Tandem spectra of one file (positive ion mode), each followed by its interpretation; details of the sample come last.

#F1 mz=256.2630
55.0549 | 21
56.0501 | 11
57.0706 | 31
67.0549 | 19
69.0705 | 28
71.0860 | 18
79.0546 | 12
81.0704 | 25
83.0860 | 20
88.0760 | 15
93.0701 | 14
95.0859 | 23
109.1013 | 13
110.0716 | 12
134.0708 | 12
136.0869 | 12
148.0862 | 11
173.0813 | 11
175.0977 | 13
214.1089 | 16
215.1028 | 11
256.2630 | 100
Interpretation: Tentative composition C16H34NO+. Observed at 5.3 min.
Peak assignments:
  55.0549 C4H7+
  56.0501 C3H6N+
  57.0706 C4H9+
  67.0549 C5H7+
  69.0705 C5H9+
  71.0860 C5H11+
  79.0546 C6H7+
  81.0704 C6H9+
  83.0860 C6H11+
  88.0760 C4H10NO+
  93.0701 C7H9+
  95.0859 C7H11+
  109.1013 C8H13+
  256.2630 C16H34NO+ precursor

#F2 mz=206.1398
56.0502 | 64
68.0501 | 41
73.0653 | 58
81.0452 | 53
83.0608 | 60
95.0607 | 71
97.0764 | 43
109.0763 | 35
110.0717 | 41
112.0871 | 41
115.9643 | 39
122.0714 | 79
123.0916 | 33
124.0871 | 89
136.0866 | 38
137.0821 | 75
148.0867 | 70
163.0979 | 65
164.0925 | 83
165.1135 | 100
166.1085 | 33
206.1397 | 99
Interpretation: Tentative composition C10H16N5+. Observed at 5.3 min.
Peak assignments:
  56.0502 C3H6N+
  68.0501 C4H6N+
  81.0452 C4H5N2+
  83.0608 C4H7N2+
  95.0607 C5H7N2+
  97.0764 C5H9N2+
  109.0763 C6H9N2+
  110.0717 C5H8N3+
  112.0871 C5H10N3+
  122.0714 C6H8N3+
  123.0916 C7H11N2+
  124.0871 C6H10N3+
  136.0866 C7H10N3+
  137.0821 C6H9N4+
  148.0867 C8H10N3+
  163.0979 C8H11N4+
  164.0925 C7H10N5+
  165.1135 C8H13N4+
  166.1085 C7H12N5+
  206.1397 C10H16N5+ precursor

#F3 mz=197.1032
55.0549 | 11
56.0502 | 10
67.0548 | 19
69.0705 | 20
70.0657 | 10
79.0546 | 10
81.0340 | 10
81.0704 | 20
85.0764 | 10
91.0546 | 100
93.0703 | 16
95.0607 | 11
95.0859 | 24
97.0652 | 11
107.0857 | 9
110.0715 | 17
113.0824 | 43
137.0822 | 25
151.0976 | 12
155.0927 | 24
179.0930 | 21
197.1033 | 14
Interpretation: Ion C8H13N4O2+, likely [M+H]+ of C8H12N4O2; structure open. A better scan would help confirm this. Observed at 5.3 min.
Peak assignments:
  55.0549 C4H7+
  56.0502 C3H6N+
  67.0548 C5H7+
  69.0705 C5H9+
  70.0657 C4H8N+
  79.0546 C6H7+
  81.0340 C5H5O+
  81.0704 C6H9+
  85.0764 C4H9N2+
  95.0607 C5H7N2+
  97.0652 C6H9O+
  110.0715 C5H8N3+
  113.0824 C4H9N4+
  137.0822 C6H9N4+
  151.0976 C7H11N4+
  155.0927 C6H11N4O+
  179.0930 C8H11N4O+
  197.1033 C8H13N4O2+ precursor

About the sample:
Organism or sample type: Mus musculus
Acquired on: Q Exactive
Study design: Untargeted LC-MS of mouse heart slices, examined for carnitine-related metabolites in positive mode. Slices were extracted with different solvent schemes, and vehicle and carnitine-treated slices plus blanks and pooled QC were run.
Treatment: vehicle
Material: heart slices
Latitude and longitude as deposited: 35.19 N, 97.44 W
Extract: methanol-water (1:1)
Method: C8 column, positive mode, Q Exactive
Dataset: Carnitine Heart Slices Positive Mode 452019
